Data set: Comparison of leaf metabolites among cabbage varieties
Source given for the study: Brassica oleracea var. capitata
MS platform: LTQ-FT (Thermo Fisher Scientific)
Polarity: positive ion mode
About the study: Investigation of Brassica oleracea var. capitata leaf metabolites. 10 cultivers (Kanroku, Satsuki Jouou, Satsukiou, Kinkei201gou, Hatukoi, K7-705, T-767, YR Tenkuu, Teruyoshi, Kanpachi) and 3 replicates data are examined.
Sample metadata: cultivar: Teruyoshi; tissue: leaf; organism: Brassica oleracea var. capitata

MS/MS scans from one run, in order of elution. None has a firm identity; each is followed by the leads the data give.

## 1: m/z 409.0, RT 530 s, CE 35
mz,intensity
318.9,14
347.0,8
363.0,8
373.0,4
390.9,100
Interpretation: Likely inorganic or metal-containing ion. This scan alone may not settle the call. (p = 0.78)

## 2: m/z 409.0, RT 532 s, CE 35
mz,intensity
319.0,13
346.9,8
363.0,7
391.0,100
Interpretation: Likely inorganic or metal-containing ion. (p = 0.80)

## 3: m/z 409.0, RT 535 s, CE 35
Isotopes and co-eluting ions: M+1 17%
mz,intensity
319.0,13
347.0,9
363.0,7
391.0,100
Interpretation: Likely inorganic or metal-containing ion. This scan alone may not settle the call. (p = 0.78)

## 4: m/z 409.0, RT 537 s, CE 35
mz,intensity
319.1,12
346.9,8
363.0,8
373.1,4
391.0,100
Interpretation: Likely inorganic or metal-containing ion. This scan alone may not settle the call. (p = 0.78)

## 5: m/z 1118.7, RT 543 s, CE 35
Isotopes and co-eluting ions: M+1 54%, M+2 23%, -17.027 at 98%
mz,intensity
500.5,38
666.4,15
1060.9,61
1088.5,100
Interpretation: Best ion formula, uncertain: C60H96N9O11+. Another ion of the same compound would help confirm this.

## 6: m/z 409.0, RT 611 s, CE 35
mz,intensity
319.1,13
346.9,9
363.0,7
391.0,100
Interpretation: Likely inorganic or metal-containing ion. This scan alone may not settle the call. (p = 0.78)

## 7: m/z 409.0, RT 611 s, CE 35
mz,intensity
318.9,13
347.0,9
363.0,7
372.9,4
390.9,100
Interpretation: Likely inorganic or metal-containing ion. This scan alone may not settle the call. (p = 0.78)

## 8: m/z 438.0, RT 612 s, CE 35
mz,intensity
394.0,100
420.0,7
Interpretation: Likely inorganic or metal-containing ion. This scan alone may not settle the call. (p = 0.78)

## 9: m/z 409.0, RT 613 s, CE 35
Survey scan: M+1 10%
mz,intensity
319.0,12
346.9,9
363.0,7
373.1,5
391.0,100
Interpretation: Likely inorganic or metal-containing ion. This scan alone may not settle the call. (p = 0.78)

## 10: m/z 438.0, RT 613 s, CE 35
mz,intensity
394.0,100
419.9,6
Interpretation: Likely inorganic or metal-containing ion. This scan alone may not settle the call. (p = 0.78)

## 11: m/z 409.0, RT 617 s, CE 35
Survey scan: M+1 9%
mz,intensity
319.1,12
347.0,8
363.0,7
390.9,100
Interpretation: Likely inorganic or metal-containing ion. This scan alone may not settle the call. (p = 0.78)

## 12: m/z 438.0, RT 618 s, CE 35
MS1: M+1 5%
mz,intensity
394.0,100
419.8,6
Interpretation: Likely inorganic or metal-containing ion. This scan alone may not settle the call. (p = 0.78)

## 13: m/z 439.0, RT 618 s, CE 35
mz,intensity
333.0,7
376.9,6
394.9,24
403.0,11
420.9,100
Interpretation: Likely inorganic or metal-containing ion. This scan alone may not settle the call. (p = 0.77)

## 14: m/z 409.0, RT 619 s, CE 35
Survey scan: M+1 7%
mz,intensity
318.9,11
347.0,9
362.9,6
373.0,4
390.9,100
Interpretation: Likely inorganic or metal-containing ion. This scan alone may not settle the call. (p = 0.78)

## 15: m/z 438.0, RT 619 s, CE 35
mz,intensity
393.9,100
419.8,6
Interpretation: Likely inorganic or metal-containing ion. (p = 0.65)

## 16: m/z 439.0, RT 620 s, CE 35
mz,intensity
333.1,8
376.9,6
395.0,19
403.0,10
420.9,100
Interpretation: Likely inorganic or metal-containing ion. This scan alone may not settle the call. (p = 0.78)

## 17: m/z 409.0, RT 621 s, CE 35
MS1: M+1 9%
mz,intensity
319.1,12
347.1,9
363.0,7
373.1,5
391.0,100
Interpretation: Likely inorganic or metal-containing ion. This scan alone may not settle the call. (p = 0.78)

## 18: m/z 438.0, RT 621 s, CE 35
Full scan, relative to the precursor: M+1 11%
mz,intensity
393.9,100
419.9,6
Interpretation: Likely inorganic or metal-containing ion. This scan alone may not settle the call. (p = 0.78)

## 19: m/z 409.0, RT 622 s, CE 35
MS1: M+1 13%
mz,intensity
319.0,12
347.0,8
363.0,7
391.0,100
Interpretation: Likely inorganic or metal-containing ion. (p = 0.80)
